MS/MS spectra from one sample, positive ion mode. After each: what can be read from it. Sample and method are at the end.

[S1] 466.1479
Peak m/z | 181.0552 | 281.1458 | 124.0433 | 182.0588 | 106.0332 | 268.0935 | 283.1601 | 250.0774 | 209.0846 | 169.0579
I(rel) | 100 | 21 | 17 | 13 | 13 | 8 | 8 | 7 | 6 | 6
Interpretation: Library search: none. Formula candidates: C21H28N3O5S2+, score 0.09. Observed at 2.7 min.

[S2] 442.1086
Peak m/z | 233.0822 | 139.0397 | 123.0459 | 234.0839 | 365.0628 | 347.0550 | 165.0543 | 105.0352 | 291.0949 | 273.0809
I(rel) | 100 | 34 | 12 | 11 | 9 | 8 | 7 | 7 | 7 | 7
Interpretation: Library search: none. Formula candidates: C21H20N3O6S+, score 0.12. Observed at 1.5 min.

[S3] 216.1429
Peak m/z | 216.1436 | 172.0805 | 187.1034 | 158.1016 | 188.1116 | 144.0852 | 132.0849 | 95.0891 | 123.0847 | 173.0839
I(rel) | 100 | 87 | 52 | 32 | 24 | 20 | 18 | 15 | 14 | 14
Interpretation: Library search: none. Formula candidates: C11H22NOS+, score 0.70. Top candidate: [M+H]+ of C11H21NOS. Under C11H22NOS+: assigned ions: 188.1116 C9H18NOS+, 172.0805 C8H14NOS+, 158.1016 C8H16NS+, 144.0852 C7H14NS+, 132.0849 C6H14NS+. Mass differences fit C2H4 to 188.1116. Observed at 5.4 min.

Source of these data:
Source: Homo sapiens
Mass spectrometer: maXis
Preparation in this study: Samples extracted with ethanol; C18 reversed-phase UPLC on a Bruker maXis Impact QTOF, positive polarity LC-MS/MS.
Method: C18 RP-UPLC maXis Impact positive mode
Clinical group: healthy late preterm infant
Material: oral cavity swab
Tags: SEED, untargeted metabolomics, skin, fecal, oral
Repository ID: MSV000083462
